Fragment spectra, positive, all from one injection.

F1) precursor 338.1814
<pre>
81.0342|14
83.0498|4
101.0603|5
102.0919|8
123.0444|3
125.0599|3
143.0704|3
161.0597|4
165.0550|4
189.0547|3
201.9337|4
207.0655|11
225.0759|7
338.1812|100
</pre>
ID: By mass alone: 123.0444 C7H7O2+, 102.0919 C5H12NO+, 101.0603 C5H9O2+, 83.0498 C5H7O+, 81.0342 C5H5O+. Formula: undetermined. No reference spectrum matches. Elutes at 0.3 min.

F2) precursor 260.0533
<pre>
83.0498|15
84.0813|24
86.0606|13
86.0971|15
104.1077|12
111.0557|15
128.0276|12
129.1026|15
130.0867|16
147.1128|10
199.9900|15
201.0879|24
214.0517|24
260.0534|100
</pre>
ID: By mass alone: 111.0557 C5H7N2O+, 104.1077 C5H14NO+, 86.0606 C4H8NO+, 83.0498 C5H7O+. Commonly read as 104.1077 (choline), though other structures fit. Formula: undetermined. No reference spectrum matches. Elutes at 0.4 min.

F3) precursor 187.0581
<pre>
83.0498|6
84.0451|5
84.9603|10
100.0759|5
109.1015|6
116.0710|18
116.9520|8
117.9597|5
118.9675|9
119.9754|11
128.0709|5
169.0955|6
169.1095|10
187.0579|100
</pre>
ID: Ion formula probably C6H12NaO5+. This scan alone may not settle the call. Elutes at 0.4 min.

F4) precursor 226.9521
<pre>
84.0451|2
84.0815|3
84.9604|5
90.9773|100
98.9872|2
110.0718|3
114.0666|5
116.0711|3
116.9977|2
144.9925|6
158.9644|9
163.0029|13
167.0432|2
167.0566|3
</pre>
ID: Reads as inorganic or metal-containing ion. Elutes at 0.4 min.

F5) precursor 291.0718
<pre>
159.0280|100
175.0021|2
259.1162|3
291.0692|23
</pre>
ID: [M+Na]+ of C10H12N4O5, probably Inosine, O=c1nc[nH]c2c1ncn2C1OC(CO)C(O)C1O. Class: Purine nucleosides. Elutes at 0.4 min.
Peak formulas, by exact mass: 291.0692: C10H12N4NaO5+ precursor | 159.0280: C5H4N4NaO+
Possible structures for C10H12N4O5 [M+Na]+ (probability): Inosine, O=c1nc[nH]c2c1ncn2C1OC(CO)C(O)C1O (78%) | O=C1N=CN=C2C1C=NN2C1OC(CO)C(O)C1O (4%) | something else (18%)

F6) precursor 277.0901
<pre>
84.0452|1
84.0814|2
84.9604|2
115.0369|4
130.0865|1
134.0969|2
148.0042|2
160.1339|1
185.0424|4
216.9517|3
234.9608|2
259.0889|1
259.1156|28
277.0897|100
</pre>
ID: Composition C9H18NaO8+; not identified further. This scan alone may not settle the call. Elutes at 0.4 min.

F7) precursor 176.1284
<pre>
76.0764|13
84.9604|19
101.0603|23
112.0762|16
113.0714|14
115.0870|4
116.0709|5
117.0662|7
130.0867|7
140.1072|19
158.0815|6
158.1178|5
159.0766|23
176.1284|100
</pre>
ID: C8H18NO3+; most likely C8H17NO3 as [M+H]+. No structure assigned. Elutes at 0.4 min.
Peak formulas, by exact mass: 176.1284: C8H18NO3+ precursor | 158.1178: C8H16NO2+ (loss of H2O) | 140.1072: C8H14NO+ (loss of 2 H2O) | 130.0867: C6H12NO2+ (loss of C2H6O) | 116.0709: C5H10NO2+ (loss of C3H8O) | 112.0762: C6H10NO+ (loss of C2H8O2) | 101.0603: C5H9O2+ (loss of C3H9NO) | 76.0764: C3H10NO+
Possible structures for C8H17NO3 [M+H]+ (probability): 5-(3-hydroxypropylamino)pentanoic acid, O=C(O)CCCCNCCCO (15%) | something else (85%)

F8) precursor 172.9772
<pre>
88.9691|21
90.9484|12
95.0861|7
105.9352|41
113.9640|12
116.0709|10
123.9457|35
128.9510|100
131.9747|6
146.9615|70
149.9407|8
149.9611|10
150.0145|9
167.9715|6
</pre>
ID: Reads as inorganic or metal-containing ion. Elutes at 0.4 min.

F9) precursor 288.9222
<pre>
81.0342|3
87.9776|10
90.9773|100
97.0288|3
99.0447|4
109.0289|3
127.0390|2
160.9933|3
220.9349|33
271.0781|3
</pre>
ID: Reads as inorganic or metal-containing ion. Elutes at 0.4 min.

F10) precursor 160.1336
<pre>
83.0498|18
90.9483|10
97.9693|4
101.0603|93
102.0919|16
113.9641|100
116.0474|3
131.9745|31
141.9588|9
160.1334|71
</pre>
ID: Ion formula probably C8H18NO2+. Elutes at 0.4 min.

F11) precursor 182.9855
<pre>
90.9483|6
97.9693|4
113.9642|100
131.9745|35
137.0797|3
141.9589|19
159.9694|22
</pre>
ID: Reads as inorganic or metal-containing ion. Elutes at 0.6 min.

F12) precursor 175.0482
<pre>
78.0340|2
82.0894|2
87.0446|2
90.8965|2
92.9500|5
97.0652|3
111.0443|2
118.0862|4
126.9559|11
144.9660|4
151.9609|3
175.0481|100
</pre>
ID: Composition C7H8N2NaO2+; not identified further. This ion alone may not settle the call. Elutes at 0.6 min.

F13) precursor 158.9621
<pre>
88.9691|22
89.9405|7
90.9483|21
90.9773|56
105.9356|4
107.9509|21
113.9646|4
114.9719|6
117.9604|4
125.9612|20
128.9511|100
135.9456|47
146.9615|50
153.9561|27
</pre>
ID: Reads as inorganic or metal-containing ion. Elutes at 0.7 min.

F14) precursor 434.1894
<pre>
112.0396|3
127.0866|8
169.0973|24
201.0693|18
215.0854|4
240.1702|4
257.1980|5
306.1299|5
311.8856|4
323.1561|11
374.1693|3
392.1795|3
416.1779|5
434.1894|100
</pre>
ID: C17H32N5O4S2+; most likely C17H31N5O4S2 as [M+H]+. No structure assigned. This scan alone may not settle the call. Elutes at 0.8 min.
Peak formulas, by exact mass: 434.1894: C17H32N5O4S2+ precursor | 392.1795: C15H30N5O3S2+ (loss of C2H2O) | 374.1693: C15H28N5O2S2+ (loss of C2H4O2) | 323.1561: C15H23N4O2S+ | 257.1980: C12H25N4O2+ | 215.0854: C9H15N2O2S+ | 201.0693: C8H13N2O2S+ | 169.0973: C8H13N2O2+ | 127.0866: C6H11N2O+ | 112.0396: C5H6NO2+

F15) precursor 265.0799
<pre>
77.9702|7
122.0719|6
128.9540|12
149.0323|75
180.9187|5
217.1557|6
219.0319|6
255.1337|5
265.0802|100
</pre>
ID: Tentatively Thymidine, Cc1cn(C2CC(O)C(CO)O2)c(=O)[nH]c1=O (C10H14N2O5, [M+Na]+). This scan alone may not settle the call. Elutes at 1.0 min.
Peak formulas, by exact mass: 265.0802: C10H14N2NaO5+ precursor | 149.0323: C5H6N2NaO2+
Possible structures for C10H14N2O5 [M+Na]+ (probability): Thymidine, Cc1cn(C2CC(O)C(CO)O2)c(=O)[nH]c1=O (63%) | Cc1cn(C2OCC(O)C2CO)c(=O)nc1O (4%) | something else (33%)

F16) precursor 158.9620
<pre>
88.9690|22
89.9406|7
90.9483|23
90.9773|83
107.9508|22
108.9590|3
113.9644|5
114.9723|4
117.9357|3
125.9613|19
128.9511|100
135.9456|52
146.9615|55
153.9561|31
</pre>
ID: Reads as inorganic or metal-containing ion. Elutes at 1.4 min.

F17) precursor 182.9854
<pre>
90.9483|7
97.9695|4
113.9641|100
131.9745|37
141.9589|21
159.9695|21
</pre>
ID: Reads as inorganic or metal-containing ion. Elutes at 1.7 min.

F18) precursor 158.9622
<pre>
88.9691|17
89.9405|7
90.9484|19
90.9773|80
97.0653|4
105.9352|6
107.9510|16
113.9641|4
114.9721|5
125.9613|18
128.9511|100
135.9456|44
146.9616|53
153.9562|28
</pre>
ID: Reads as inorganic or metal-containing ion. Elutes at 1.8 min.

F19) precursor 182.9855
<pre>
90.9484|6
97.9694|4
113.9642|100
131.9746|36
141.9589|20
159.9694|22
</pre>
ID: Reads as inorganic or metal-containing ion. Elutes at 2.1 min.

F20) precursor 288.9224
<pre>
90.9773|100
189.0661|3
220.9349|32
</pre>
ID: Reads as inorganic or metal-containing ion. Elutes at 2.8 min.

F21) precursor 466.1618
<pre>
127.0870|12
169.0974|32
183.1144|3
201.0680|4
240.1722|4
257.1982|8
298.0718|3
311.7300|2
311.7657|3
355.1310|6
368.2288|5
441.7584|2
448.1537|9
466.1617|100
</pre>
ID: Neutral losses: H2O to 448.1537. By mass alone: 127.0870 C6H11N2O+. Ranked ion formulas (unconfirmed): C19H29N3NaO7S+ 0.29. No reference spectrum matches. Elutes at 2.9 min.

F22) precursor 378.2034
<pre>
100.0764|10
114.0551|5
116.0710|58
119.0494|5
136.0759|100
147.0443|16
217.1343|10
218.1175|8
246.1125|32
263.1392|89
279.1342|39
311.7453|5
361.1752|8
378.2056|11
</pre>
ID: [M+H]+ of C19H27N3O5; a weak lead is Val-Tyr-Pro, CC(C)C(N)C(=O)NC(Cc1ccc(O)cc1)C(=O)N1CCCC1C(=O)O or something close to it. Class: Carboxylic acids and derivatives. Elutes at 3.0 min.
Peak formulas, by exact mass: 378.2056: C19H28N3O5+ precursor | 279.1342: C14H19N2O4+ (loss of C5H9NO) | 263.1392: C14H19N2O3+ | 246.1125: C14H16NO3+ | 218.1175: C13H16NO2+ | 217.1343: C13H17N2O+ | 147.0443: C9H7O2+ | 136.0759: C8H10NO+ | 119.0494: C8H7O+ | 116.0710: C5H10NO2+ | 114.0551: C5H8NO2+ | 100.0764: C5H10NO+
Possible structures for C19H27N3O5 [M+H]+ (probability): Val-Tyr-Pro, CC(C)C(N)C(=O)NC(Cc1ccc(O)cc1)C(=O)N1CCCC1C(=O)O (13%) | NCCCCC(=O)NC(Cc1ccc(O)cc1)C(=O)N1CCCC1C(=O)O (in silico) (11%) | Tyr-Val-Pro, CC(C)C(NC(=O)C(N)Cc1ccc(O)cc1)C(=O)N1CCCC1C(=O)O (7%) | something else (69%)

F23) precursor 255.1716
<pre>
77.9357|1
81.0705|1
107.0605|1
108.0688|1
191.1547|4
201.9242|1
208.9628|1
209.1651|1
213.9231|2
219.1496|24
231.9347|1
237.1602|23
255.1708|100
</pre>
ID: C13H23N2O3+; most likely C13H22N2O3 as [M+H]+. No structure assigned. Elutes at 3.3 min.
Peak formulas, by exact mass: 255.1708: C13H23N2O3+ precursor | 237.1602: C13H21N2O2+ (loss of H2O) | 219.1496: C13H19N2O+ (loss of 2 H2O) | 191.1547: C12H19N2+ (loss of CH2O2 + H2O) | 107.0605: C6H7N2+
Possible structures for C13H22N2O3 [M+H]+ (probability): O=C(O)CCCCCCCCC(O)c1cnc[nH]1 (in silico) (11%) | something else (89%)

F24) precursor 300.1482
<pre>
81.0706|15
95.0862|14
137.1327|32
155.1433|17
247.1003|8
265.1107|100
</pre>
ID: Ion formula probably C11H26NO6S+. Elutes at 3.5 min.
Peak formulas, by exact mass: 265.1107: C11H21O5S+ (loss of H2O + NH3) | 247.1003: C11H19O4S+ (loss of 2 H2O + NH3) | 155.1433: C10H19O+ | 137.1327: C10H17+ | 95.0862: C7H11+ | 81.0706: C6H9+

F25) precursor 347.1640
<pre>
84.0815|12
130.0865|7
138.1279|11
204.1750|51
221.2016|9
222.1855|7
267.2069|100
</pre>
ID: Neutral losses: SO3 to 267.2069. Ranked ion formulas (unconfirmed): C15H27N2O5S+ 0.54. The first would be C15H26N2O5S as [M+H]+. Assuming C15H27N2O5S+: fragments: 267.2069 C15H27N2O2+, 222.1855 C14H24NO+, 221.2016 C14H25N2+, 204.1750 C14H22N+, 138.1279 C9H16N+, 130.0865 C6H12NO2+, 84.0815 C5H10N+. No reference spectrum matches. Elutes at 3.5 min.

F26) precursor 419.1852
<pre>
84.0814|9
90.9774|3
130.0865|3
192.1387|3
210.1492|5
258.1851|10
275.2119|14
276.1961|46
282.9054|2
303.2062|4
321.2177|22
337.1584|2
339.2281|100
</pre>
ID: Neutral losses: SO3 to 339.2281. By mass alone: 84.0814 C5H10N+. Ranked ion formulas (unconfirmed): C18H31N2O7S+ 0.41. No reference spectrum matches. Elutes at 3.6 min.

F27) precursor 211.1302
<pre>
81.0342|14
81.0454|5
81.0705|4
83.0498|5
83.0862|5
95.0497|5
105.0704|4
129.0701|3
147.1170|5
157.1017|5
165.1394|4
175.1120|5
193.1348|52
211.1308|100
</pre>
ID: By mass alone: 83.0862 C6H11+. Formula: undetermined. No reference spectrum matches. Elutes at 3.7 min.

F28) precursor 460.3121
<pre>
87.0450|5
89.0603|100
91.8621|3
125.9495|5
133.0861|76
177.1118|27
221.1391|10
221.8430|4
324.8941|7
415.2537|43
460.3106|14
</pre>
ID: Tentatively PEG-10EO, CCOCCOCCOCCOCCOCCOCCOCCOCCOCCO (C20H42O10, [M+NH4]+). Elutes at 3.7 min.
Peak formulas, by exact mass: 460.3106: C20H46NO10+ precursor | 415.2537: C18H39O10+ (loss of C2H7N) | 221.1391: C10H21O5+ | 133.0861: C6H13O3+ | 89.0603: C4H9O2+ | 87.0450: C4H7O2+
Possible structures for C20H42O10 [M+NH4]+ (probability): PEG-10EO, CCOCCOCCOCCOCCOCCOCCOCCOCCOCCO (54%) | something else (46%)

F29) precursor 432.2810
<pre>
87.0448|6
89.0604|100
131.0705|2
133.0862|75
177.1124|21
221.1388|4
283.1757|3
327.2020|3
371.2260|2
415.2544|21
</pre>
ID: [M+NH4]+ of C18H38O10, probably Nonaethylene glycol, OCCOCCOCCOCCOCCOCCOCCOCCOCCO. Elutes at 3.8 min.
Peak formulas, by exact mass: 415.2544: C18H39O10+ (loss of NH3) | 177.1124: C8H17O4+ | 133.0862: C6H13O3+ | 89.0604: C4H9O2+ | 87.0448: C4H7O2+
Possible structures for C18H38O10 [M+NH4]+ (probability): Nonaethylene glycol, OCCOCCOCCOCCOCCOCCOCCOCCOCCO (88%) | something else (12%)

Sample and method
Species: Mus musculus
MS platform: Q Exactive
Preparation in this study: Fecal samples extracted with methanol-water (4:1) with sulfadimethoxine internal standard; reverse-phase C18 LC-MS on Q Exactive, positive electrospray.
Material: feces
Extract: methanol-water (4:1)
Method: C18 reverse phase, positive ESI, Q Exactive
Health: healthy
Data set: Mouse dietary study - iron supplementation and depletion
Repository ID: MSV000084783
